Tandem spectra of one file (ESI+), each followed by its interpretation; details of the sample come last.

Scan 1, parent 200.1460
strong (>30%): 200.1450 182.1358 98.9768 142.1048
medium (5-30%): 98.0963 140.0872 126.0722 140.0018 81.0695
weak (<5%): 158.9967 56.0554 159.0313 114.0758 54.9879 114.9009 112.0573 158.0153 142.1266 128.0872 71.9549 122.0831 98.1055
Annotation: Neutral losses: H2O to 182.1358. Low-mass fragments fit 98.0963 C6H12N+, 81.0695 C6H9+. Retention time: 0.4 min.

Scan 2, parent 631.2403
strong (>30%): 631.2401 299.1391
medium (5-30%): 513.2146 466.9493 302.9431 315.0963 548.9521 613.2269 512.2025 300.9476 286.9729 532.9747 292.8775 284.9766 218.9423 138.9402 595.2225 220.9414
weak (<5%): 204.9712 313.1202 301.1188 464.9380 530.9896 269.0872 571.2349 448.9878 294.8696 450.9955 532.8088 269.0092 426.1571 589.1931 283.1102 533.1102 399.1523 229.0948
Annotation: Tentative composition C33H35N4O9+. Retention time: 0.4 min.
Assigned peaks: 631.2401 C33H35N4O9+ precursor | 613.2269 C33H33N4O8+ loss of H2O | 595.2225 C33H31N4O7+ loss of 2 H2O | 589.1931 C30H29N4O9+ loss of C3H6 | 512.2025 C26H30N3O8+ loss of C7H5NO | 426.1571 C23H24NO7+ | 399.1523 C16H23N4O8+ | 313.1202 C17H17N2O4+ | 301.1188 C16H17N2O4+ | 299.1391 C17H19N2O3+

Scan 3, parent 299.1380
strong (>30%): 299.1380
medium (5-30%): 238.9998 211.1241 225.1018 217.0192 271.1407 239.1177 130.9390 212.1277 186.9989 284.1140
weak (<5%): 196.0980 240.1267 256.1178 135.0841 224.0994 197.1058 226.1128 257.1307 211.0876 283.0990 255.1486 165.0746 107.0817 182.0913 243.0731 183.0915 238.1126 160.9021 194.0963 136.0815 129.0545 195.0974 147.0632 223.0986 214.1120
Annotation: Tentative composition C17H19N2O3+. Retention time: 0.5 min.

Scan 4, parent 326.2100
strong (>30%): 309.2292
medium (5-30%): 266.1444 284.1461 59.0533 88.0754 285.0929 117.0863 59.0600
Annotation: Low-mass fragments fit 88.0754 C4H10NO+, 59.0600 C2H7N2+. Retention time: 0.6 min.

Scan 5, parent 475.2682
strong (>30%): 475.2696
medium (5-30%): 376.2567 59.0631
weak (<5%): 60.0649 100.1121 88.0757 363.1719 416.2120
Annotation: Low-mass fragments fit 100.1121 C6H14N+, 88.0757 C4H10NO+. Retention time: 0.6 min.

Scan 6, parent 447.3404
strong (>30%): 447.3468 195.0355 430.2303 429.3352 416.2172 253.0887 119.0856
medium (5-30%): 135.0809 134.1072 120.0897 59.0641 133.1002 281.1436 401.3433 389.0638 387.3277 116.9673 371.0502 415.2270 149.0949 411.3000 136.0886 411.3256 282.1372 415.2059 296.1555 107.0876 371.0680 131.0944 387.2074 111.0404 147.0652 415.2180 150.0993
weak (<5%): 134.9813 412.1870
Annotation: Neutral losses: H2O to 429.3352. Low-mass fragments fit 119.0856 C9H11+. Retention time: 0.8 min.

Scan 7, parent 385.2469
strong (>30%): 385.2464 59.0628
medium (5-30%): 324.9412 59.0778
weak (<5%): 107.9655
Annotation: Tentative composition C23H33N2O3+. Retention time: 1.3 min.

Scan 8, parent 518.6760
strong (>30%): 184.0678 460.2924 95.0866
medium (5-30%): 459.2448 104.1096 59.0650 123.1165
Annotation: Low-mass fragments fit 123.1165 C9H15+, 95.0866 C7H11+. Retention time: 1.4 min.

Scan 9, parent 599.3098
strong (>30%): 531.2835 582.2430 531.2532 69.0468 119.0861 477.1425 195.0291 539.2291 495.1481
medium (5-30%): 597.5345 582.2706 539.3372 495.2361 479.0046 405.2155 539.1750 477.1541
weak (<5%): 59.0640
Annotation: Neutral losses: C5H8 to 531.2532. Low-mass fragments fit 119.0861 C9H11+. Retention time: 2.3 min.

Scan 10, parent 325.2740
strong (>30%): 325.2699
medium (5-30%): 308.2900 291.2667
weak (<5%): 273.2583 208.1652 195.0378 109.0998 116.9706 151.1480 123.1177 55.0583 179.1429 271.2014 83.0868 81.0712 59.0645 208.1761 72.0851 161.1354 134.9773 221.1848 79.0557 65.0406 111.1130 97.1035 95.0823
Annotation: Low-mass fragments fit 151.1480 C11H19+, 123.1177 C9H15+, 83.0868 C6H11+. Retention time: 3.0 min.

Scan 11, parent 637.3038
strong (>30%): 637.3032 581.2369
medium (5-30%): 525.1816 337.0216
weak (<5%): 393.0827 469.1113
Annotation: Tentative composition C33H51O8P2+. Another ion of the same compound would help confirm this. Retention time: 3.0 min.

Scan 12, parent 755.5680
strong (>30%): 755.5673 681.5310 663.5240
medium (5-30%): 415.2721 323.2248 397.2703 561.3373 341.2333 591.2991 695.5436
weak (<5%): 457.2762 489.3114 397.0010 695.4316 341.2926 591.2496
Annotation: Formula candidates: C42H80N2O7P+, score 0.08. Retention time: 3.7 min.

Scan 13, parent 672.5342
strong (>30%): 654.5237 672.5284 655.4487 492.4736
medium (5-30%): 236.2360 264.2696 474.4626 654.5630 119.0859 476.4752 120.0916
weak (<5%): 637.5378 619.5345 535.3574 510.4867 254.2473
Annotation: Neutral losses: C6H12O6 to 492.4736. Low-mass fragments fit 119.0859 C9H11+. Retention time: 5.6 min.

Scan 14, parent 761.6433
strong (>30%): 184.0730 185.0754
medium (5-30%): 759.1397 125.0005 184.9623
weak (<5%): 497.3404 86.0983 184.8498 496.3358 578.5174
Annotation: C43H90N2O6P+; most likely C43H89N2O6P as [M+H]+. No structure assigned. This scan alone may not settle the call. Retention time: 6.8 min.
Assigned peaks: 184.0730 C5H15NO4P+ | 125.0005 C2H6O4P+

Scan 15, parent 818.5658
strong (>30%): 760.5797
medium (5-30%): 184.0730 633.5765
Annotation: Tentative composition C47H81NO8P+. Likely class: Glycerophospholipids. Retention time: 7.1 min.
Assigned peaks: 760.5797 C46H81O6P+• | 184.0730 C5H15NO4P+

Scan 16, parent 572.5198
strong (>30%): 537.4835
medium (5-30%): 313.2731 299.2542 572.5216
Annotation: Ion formula C34H70NO5+; adduct and structure open. This scan alone may not settle the call. Retention time: 7.7 min.

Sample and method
Sample origin: Homo sapiens
Sample metadata: clinical group: healthy control; method: positive mode QTOF; material: fasted plasma
Study: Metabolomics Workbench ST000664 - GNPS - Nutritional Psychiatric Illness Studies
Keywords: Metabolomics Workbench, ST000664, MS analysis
